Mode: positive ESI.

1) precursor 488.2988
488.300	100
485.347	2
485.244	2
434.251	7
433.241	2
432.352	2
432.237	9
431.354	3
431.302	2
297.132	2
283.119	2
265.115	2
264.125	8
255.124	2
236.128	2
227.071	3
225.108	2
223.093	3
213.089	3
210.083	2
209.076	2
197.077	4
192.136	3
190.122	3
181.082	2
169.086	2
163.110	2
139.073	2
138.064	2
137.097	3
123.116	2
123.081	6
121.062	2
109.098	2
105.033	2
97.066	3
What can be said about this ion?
Tentative composition C26H43NNaO6+. tR 359 s.

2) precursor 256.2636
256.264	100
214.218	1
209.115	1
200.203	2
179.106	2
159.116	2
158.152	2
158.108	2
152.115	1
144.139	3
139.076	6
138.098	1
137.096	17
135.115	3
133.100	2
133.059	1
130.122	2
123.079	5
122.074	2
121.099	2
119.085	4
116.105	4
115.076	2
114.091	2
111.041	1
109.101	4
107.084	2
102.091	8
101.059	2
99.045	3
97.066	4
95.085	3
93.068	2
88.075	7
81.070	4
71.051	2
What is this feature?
Composition C16H34NO+; not identified further. tR 354 s.

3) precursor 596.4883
596.489	22	C35H66NO6+ precursor
394.368	6	C25H48NO2+
370.362	3
369.357	27
368.352	100	C23H46NO2+
341.158	3
339.140	3
337.165	3
313.163	2
312.297	6
311.295	25
309.130	4
293.136	3
281.099	3
267.121	3
255.120	2
253.106	3
251.124	3
237.110	4
235.135	3
223.096	4	C12H15O4+
221.079	3
209.078	6
197.080	4	C10H13O4+
195.100	4	C11H15O3+
193.083	3
181.083	3
179.103	2
179.068	4
163.077	3
137.055	5
129.055	6	C6H9O3+
123.116	12	C9H15+
123.080	6
123.040	5
102.090	7
What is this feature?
Composition C35H66NO6+; not identified further. A better scan would help confirm this. (p = 0.91). tR 361 s.

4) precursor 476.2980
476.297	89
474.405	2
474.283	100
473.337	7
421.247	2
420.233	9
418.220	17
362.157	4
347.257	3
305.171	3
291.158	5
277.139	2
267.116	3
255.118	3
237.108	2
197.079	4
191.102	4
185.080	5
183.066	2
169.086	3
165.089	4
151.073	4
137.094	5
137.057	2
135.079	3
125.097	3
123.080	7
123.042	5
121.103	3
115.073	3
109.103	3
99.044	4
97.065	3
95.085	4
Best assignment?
Tentative composition C25H43NNaO6+. A better scan would help confirm this. tR 353 s.

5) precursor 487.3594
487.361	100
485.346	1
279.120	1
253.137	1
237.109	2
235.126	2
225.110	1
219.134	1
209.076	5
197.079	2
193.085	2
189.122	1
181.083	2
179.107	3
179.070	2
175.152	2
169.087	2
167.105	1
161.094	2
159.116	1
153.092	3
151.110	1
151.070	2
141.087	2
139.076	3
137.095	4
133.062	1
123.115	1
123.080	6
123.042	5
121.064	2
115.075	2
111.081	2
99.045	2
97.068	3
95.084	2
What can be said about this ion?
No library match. No formula scored well. Fragments with one fitting formula: 159.116 C12H15+, 115.075 C6H11O2+, 111.081 C7H11O+. tR 339 s.

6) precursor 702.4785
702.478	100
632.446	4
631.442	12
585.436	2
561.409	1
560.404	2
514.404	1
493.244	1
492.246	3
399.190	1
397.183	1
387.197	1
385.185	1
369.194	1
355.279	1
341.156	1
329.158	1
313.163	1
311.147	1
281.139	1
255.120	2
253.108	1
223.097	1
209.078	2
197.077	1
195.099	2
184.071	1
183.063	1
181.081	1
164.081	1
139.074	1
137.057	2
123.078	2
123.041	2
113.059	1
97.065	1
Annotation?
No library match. Candidate ion formulas, none certain: C34H70N3NaO8P+, score 0.42. Fragments with one fitting formula: 113.059 C6H9O2+, 97.065 C6H9O+. tR 344 s.

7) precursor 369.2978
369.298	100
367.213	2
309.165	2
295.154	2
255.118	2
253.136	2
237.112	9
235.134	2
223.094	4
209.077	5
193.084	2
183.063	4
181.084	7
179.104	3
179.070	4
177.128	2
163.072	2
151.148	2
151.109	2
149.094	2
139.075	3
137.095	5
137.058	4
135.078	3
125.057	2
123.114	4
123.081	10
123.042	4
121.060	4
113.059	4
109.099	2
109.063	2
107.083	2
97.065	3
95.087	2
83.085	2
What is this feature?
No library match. No formula scored well. Fragments with one fitting formula: 151.148 C11H19+, 139.075 C8H11O2+, 97.065 C6H9O+, 83.085 C6H11+. tR 363 s.

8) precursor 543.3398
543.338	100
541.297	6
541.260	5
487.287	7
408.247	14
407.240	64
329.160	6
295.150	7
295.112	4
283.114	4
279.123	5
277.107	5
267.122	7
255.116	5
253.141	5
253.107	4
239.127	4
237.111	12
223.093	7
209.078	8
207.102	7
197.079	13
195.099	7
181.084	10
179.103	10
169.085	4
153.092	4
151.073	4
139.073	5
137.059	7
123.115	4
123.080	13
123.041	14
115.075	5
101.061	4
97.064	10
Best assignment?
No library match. No formula scored well. tR 350 s.

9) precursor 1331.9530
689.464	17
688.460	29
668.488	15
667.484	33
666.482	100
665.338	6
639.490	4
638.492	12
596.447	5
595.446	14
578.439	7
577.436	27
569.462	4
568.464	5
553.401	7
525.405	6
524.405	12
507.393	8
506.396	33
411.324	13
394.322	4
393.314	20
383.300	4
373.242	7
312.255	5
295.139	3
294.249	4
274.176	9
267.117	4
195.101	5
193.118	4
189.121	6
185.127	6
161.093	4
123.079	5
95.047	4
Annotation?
Composition C70H127N10O14+; not identified further. This ion alone may not settle the call. Much of the strong signal is not assigned to this ion. tR 337 s.

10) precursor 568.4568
568.459	25	C33H62NO6+ precursor
394.370	4
370.358	3
369.357	28
368.352	100	C23H46NO2+
328.321	3
312.302	6
311.295	27	C20H39O2+
237.111	2
209.078	2
123.116	18	C9H15+
123.042	5
102.091	10	C5H12NO+
81.070	3
What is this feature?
C33H62NO6+; most likely C33H61NO6 as [M+H]+. No structure assigned. (p = 0.83). tR 338 s.
Ranked candidates for C33H61NO6 [M+H]+: CCCCCCCCCCCCCCCCCC(=O)OCCN1C(C)(C)CC(OC(=O)CCC(=O)O)CC1(C)C (in silico): 21%; something else: 79%

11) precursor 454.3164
268.119	4
252.112	3
251.110	14
250.108	100
248.091	5	C13H14NO4+
240.124	5
232.097	5
223.115	6
222.113	29	C12H16NO3+
206.117	2
206.081	7	C11H12NO3+
205.106	4
204.102	24	C12H14NO2+
194.118	6	C11H16NO2+
179.125	6
178.122	37	C11H16NO+
177.108	6
177.091	5	C11H13O2+
176.107	43	C11H14NO+
167.107	6	C10H15O2+
154.086	4	C8H12NO2+
151.111	12	C10H15O+
150.098	6
149.096	41	C10H13O+
148.112	4	C10H14N+
137.078	2
136.075	21	C8H10NO+
107.048	5	C7H7O+
Which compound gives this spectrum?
Tentative composition C25H44NO6+. This ion alone may not settle the call. (p = 0.70). tR 352 s.

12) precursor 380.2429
267.122	8	C14H19O5+
250.108	45
248.094	8
224.094	9
223.097	11
222.111	33	C12H16NO3+
209.077	12
206.081	13	C11H12NO3+
204.103	53
202.087	10
195.101	12	C11H15O3+
194.117	9	C11H16NO2+
193.082	9
179.127	8
179.106	11	C11H15O2+
178.124	38
177.116	9
177.090	18	C11H13O2+
176.108	69
167.106	25	C10H15O2+
163.152	7
154.087	14	C8H12NO2+
151.111	49	C10H15O+
150.101	11
149.096	100	C10H13O+
148.112	25	C10H14N+
139.112	10	C9H15O+
136.075	53	C8H10NO+
133.100	18	C10H13+
123.041	10
121.101	10	C9H13+
121.062	9
111.080	9	C7H11O+
107.049	20	C7H7O+
97.063	9
81.070	8	C6H9+
Annotation?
C21H34NO5+; most likely C21H33NO5 as [M+H]+. No structure assigned. (p = 0.80). tR 352 s.

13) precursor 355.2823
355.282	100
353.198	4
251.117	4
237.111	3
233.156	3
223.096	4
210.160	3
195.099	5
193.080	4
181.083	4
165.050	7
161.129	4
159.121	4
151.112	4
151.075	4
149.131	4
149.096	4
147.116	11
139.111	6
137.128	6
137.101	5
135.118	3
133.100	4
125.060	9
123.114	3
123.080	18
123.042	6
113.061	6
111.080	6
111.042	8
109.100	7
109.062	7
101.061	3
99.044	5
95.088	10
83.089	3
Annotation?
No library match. No formula scored well. Fragments with one fitting formula: 151.112 C10H15O+, 149.096 C10H13O+, 139.111 C9H15O+, 125.060 C7H9O2+, 111.080 C7H11O+, 99.044 C5H7O2+. tR 345 s.

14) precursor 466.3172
464.425	9
265.123	15
264.124	88
263.114	6
262.108	21
237.116	6
236.128	39	C13H18NO3+
235.127	6
234.114	10
220.096	10	C12H14NO3+
218.117	29	C13H16NO2+
216.101	6	C13H14NO2+
209.117	10	C12H17O3+
206.116	7	C12H16NO2+
193.083	7
192.138	42	C12H18NO+
191.110	10
190.122	100	C12H16NO+
188.107	10	C12H14NO+
181.083	7
179.105	7	C11H15O2+
168.103	8
165.126	10	C11H17O+
163.112	50	C11H15O+
161.097	10
160.112	11	C11H14N+
150.091	26	C9H12NO+
137.096	6	C9H13O+
137.056	8
133.099	6
123.080	11
123.041	12
121.066	7
109.101	8	C8H13+
107.049	14	C7H7O+
105.068	6
Which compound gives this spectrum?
Tentative composition C26H44NO6+. This ion alone may not settle the call. (p = 0.67). tR 360 s.

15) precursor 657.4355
655.439	4
583.365	3
528.302	9
527.299	21	C31H43O7+
489.249	3
472.246	6
471.239	20
434.190	4
433.187	12
416.179	8
415.175	29	C23H27O7+
379.248	3
341.161	4
329.157	3
324.189	20
323.185	100	C18H27O5+
269.132	3
268.126	16
267.123	100	C14H19O5+
260.173	4
259.169	22	C17H23O2+
255.122	4	C13H19O5+
253.107	3
220.177	5
219.173	15	C15H23O+
209.077	5
205.122	3
181.082	3
163.111	21	C11H15O+
161.081	6	C7H13O4+
149.058	7
137.058	3
123.041	7
107.048	7	C7H7O+
101.058	5
83.049	3
Best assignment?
Tentatively CC(C)(C)c1cc(CCC(=O)OCC(CO)(CO)COC(=O)CCc2cc(C(C)(C)C)c(O)c(C(C)(C)C)c2)cc(C(C)(C)C)c1O (C39H60O8, [M+H]+). Class: Benzene and substituted derivatives. (p = 0.64). tR 363 s.
Ranked candidates for C39H60O8 [M+H]+: CC(C)(C)c1cc(CCC(=O)OCC(CO)(CO)COC(=O)CCc2cc(C(C)(C)C)c(O)c(C(C)(C)C)c2)cc(C(C)(C)C)c1O: 64%; CC(C)(C)c1cc(CCC(=O)OCC(C)(COC(=O)CCc2cc(C(C)(C)C)c(O)c(C(C)(C)C)c2)C(O)O)cc(C(C)(C)C)c1O: 7%; something else: 29%

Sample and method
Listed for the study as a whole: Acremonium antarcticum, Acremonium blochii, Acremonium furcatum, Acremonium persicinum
Instrument: impact HD
Study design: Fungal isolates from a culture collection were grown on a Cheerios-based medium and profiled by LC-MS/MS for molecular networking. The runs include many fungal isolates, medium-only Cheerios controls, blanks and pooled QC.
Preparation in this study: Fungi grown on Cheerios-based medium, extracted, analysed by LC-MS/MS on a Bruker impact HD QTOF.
Method: LC-MS/MS, Bruker impact HD
Medium: Cheerios-based medium
Project: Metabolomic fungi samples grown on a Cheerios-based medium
